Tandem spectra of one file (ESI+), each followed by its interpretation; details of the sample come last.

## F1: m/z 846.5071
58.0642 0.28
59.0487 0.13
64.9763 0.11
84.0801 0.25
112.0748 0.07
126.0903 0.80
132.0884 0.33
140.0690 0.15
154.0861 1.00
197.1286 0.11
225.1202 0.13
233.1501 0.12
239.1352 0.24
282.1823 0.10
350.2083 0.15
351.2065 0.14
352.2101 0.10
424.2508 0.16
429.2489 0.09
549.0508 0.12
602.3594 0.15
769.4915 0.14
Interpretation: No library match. No formula scored well. Low-mass fragments fit 84.0801 C5H10N+, 59.0487 C3H7O+, 58.0642 C3H8N+. It comes off at 8.2 min.

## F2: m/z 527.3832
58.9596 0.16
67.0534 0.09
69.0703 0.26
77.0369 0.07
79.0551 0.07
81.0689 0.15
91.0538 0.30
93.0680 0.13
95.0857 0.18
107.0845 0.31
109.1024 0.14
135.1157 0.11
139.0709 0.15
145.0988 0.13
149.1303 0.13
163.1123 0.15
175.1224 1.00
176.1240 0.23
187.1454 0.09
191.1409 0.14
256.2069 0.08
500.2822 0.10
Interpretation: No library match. No formula scored well. Low-mass fragments fit 163.1123 C11H15O+, 95.0857 C7H11+, 91.0538 C7H7+, 81.0689 C6H9+, 79.0551 C6H7+, 69.0703 C5H9+, 67.0534 C5H7+. It comes off at 7.9 min.

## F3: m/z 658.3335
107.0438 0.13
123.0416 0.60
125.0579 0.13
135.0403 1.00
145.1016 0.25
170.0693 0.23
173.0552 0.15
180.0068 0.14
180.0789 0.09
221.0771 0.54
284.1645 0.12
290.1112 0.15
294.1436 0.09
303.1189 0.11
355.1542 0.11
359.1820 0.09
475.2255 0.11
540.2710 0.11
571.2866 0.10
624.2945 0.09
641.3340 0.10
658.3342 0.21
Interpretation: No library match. No formula scored well. Low-mass fragments fit 173.0552 C6H9N2O4+, 145.1016 C11H13+. It comes off at 8.0 min.

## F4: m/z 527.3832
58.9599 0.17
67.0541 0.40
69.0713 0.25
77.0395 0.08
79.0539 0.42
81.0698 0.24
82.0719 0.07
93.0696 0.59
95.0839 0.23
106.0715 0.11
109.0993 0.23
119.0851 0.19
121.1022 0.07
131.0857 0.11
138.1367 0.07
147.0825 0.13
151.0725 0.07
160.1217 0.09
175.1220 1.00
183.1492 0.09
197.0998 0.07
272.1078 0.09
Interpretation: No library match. No formula scored well. Low-mass fragments fit 131.0857 C10H11+, 119.0851 C9H11+, 93.0696 C7H9+, 81.0698 C6H9+, 79.0539 C6H7+, 77.0395 C6H5+, 67.0541 C5H7+. It comes off at 7.9 min.

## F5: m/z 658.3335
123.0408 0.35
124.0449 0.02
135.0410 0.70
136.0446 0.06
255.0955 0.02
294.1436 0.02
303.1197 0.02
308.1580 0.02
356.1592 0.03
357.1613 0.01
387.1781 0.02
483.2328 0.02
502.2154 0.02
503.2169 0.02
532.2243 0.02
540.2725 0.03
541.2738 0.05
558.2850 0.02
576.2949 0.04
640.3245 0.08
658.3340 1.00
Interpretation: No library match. No formula scored well. Neutral losses: H2O to 640.3245. It comes off at 8.0 min.

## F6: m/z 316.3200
57.0696 0.11 "C4H9+"
85.0994 0.05
88.0769 0.02
97.1009 0.11 "C7H13+"
106.0866 0.35 "C4H12NO2+"
201.8829 0.03
206.1107 0.04
255.2304 0.05
258.1274 0.04
316.3196 1.00 "C19H42NO2+ precursor"
Interpretation: Best ion formula, uncertain: C19H42NO2+. It comes off at 8.0 min.
Chance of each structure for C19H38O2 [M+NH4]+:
FA 19:0, CCCCCCCCCCCCCCCCCCC(=O)O: 0.30
other: 0.70

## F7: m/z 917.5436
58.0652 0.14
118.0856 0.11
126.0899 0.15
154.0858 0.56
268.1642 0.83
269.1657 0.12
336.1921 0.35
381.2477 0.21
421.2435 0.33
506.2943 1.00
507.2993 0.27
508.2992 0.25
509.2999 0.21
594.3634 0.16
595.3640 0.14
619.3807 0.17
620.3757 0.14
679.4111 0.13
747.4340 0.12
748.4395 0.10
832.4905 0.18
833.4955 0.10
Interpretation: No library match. No formula scored well. Low-mass fragments fit 118.0856 C5H12NO2+, 58.0652 C3H8N+. It comes off at 8.0 min.

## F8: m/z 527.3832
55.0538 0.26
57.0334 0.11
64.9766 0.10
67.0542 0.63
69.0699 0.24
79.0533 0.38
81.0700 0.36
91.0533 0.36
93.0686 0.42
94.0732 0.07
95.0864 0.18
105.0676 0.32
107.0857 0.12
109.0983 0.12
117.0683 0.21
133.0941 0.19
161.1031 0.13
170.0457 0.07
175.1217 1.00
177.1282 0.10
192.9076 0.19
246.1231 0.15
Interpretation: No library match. No formula scored well. Low-mass fragments fit 107.0857 C8H11+, 91.0533 C7H7+, 81.0700 C6H9+, 79.0533 C6H7+, 69.0699 C5H9+, 67.0542 C5H7+, 57.0334 C3H5O+, 55.0538 C4H7+. It comes off at 8.0 min.

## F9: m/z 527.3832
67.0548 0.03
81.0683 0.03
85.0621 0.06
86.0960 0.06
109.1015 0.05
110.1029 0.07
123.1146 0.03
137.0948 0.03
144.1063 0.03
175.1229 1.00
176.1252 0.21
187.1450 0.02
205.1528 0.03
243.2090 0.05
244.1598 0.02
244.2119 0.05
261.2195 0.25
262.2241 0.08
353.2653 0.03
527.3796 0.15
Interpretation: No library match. No formula scored well. Low-mass fragments fit 109.1015 C8H13+, 86.0960 C5H12N+. It comes off at 8.0 min.

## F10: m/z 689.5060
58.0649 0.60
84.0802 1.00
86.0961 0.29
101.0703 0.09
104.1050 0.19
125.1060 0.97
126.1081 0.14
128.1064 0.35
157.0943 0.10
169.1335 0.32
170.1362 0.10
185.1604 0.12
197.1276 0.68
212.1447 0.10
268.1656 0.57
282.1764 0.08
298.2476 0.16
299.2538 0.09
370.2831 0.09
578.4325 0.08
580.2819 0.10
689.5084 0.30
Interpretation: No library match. No formula scored well. Low-mass fragments fit 101.0703 C4H9N2O+, 86.0961 C5H12N+, 84.0802 C5H10N+, 58.0649 C3H8N+. It comes off at 8.0 min.

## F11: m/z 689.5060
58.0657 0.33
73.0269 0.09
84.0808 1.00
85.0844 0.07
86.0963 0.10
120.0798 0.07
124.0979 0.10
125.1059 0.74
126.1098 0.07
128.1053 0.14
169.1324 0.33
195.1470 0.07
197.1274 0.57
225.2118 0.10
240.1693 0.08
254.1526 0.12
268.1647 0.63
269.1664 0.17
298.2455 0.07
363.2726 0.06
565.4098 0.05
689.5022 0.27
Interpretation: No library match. No formula scored well. Low-mass fragments fit 120.0798 C8H10N+, 86.0963 C5H12N+, 84.0808 C5H10N+, 58.0657 C3H8N+. It comes off at 8.1 min.

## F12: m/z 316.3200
55.0543 0.42 "C4H7+"
57.0688 1.00 "C4H9+"
70.0650 0.70 "C4H8N+"
71.0659 0.35
71.0885 0.02
108.0411 0.10
173.1045 0.18
223.1296 0.24
Interpretation: [M+H]+ of C19H41NO2; a weak lead is 2-[2-hydroxyethyl(pentadecyl)amino]ethanol, CCCCCCCCCCCCCCCN(CCO)CCO or something close to it. Class: Organonitrogen compounds. It comes off at 8.3 min.
Chance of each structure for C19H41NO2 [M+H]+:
2-[2-hydroxyethyl(pentadecyl)amino]ethanol, CCCCCCCCCCCCCCCN(CCO)CCO: 0.52
other: 0.48

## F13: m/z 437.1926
67.0544 0.34 "C5H7+"
97.1026 0.17
107.0877 0.26
112.0395 0.06
116.1066 0.09
161.1055 0.31
187.1209 0.06
192.1839 0.04
204.8009 0.25
275.0922 0.08 "C15H15O5+ (loss of C9H15NaO)"
303.1210 1.00
437.1894 0.45 "C24H30NaO6+ precursor"
Interpretation: Best ion formula, uncertain: C24H30NaO6+. This scan alone may not settle the call. It comes off at 8.1 min.
Chance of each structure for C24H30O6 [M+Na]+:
Eplerenone, COC(=O)C1CC2=CC(=O)CCC2(C)C23OC2CC2(C)C(CCC24CCC(=O)O4)C13: 0.22
other: 0.78

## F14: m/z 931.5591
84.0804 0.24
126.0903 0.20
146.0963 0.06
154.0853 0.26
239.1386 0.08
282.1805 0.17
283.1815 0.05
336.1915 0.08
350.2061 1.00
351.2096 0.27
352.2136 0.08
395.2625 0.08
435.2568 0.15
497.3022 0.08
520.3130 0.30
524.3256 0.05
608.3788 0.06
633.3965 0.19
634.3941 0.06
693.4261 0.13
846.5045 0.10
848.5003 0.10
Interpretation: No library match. No formula scored well. Low-mass fragments fit 146.0963 C10H12N+, 84.0804 C5H10N+. It comes off at 8.1 min.

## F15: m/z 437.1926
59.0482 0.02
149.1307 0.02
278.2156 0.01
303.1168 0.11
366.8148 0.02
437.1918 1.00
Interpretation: Best ion formula, uncertain: C24H30NaO6+. This scan alone may not settle the call. It comes off at 8.2 min.

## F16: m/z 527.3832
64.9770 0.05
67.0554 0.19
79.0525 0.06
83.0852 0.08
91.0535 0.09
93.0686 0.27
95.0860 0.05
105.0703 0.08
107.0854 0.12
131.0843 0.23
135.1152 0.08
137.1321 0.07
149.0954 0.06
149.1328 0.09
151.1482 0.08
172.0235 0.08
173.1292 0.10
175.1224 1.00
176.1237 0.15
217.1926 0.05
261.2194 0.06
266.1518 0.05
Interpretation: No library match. No formula scored well. Low-mass fragments fit 151.1482 C11H19+, 149.1328 C11H17+, 137.1321 C10H17+, 107.0854 C8H11+, 105.0703 C8H9+, 95.0860 C7H11+, 91.0535 C7H7+, 83.0852 C6H11+. It comes off at 8.0 min.

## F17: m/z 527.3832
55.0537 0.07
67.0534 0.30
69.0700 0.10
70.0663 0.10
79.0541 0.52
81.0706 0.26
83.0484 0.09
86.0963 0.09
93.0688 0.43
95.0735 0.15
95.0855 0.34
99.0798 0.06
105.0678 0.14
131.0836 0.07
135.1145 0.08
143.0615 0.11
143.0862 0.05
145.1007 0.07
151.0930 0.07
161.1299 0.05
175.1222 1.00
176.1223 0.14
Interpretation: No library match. No formula scored well. Low-mass fragments fit 145.1007 C11H13+, 143.0862 C11H11+, 95.0855 C7H11+, 86.0963 C5H12N+, 81.0706 C6H9+, 79.0541 C6H7+, 69.0700 C5H9+, 67.0534 C5H7+, 55.0537 C4H7+. It comes off at 8.0 min.

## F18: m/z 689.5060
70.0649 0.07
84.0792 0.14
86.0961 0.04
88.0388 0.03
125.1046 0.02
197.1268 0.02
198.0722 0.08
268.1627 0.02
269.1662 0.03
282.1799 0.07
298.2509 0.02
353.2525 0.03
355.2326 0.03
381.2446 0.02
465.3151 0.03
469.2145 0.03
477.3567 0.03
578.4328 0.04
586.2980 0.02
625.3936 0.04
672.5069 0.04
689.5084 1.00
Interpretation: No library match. No formula scored well. Low-mass fragments fit 88.0388 C3H6NO2+, 86.0961 C5H12N+, 70.0649 C4H8N+. It comes off at 8.1 min.

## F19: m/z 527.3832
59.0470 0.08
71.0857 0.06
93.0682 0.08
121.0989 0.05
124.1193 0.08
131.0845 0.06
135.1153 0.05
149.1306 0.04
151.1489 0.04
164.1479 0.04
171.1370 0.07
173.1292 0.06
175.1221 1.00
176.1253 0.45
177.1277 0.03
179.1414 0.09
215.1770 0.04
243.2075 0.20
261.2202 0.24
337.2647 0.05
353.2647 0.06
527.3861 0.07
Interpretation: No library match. No formula scored well. Low-mass fragments fit 131.0845 C10H11+, 71.0857 C5H11+. It comes off at 8.0 min.

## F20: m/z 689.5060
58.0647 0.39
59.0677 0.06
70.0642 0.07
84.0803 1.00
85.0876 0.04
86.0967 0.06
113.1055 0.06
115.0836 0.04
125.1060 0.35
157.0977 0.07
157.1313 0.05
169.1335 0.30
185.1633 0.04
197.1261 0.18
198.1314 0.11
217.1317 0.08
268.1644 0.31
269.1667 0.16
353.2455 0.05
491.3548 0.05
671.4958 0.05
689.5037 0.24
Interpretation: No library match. No formula scored well. Low-mass fragments fit 86.0967 C5H12N+, 84.0803 C5H10N+, 70.0642 C4H8N+, 58.0647 C3H8N+. It comes off at 8.1 min.

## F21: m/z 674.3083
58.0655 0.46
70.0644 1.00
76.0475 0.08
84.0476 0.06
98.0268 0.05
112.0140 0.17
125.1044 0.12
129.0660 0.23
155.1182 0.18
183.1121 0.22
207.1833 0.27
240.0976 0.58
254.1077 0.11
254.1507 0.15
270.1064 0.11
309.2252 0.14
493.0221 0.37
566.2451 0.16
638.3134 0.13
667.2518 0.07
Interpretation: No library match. No formula scored well. Low-mass fragments fit 155.1182 C8H15N2O+, 70.0644 C4H8N+, 58.0655 C3H8N+. It comes off at 8.0 min.

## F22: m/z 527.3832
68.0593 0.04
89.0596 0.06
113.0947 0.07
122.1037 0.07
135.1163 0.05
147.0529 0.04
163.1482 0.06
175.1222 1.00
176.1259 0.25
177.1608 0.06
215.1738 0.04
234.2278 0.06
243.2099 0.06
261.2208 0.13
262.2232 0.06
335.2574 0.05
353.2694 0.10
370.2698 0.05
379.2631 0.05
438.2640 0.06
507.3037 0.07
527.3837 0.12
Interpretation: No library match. No formula scored well. Low-mass fragments fit 163.1482 C12H19+, 89.0596 C4H9O2+. It comes off at 7.9 min.

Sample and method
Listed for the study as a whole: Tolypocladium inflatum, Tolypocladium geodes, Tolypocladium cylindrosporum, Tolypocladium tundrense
Instrument: 6545 Q-TOF LC/MS
Study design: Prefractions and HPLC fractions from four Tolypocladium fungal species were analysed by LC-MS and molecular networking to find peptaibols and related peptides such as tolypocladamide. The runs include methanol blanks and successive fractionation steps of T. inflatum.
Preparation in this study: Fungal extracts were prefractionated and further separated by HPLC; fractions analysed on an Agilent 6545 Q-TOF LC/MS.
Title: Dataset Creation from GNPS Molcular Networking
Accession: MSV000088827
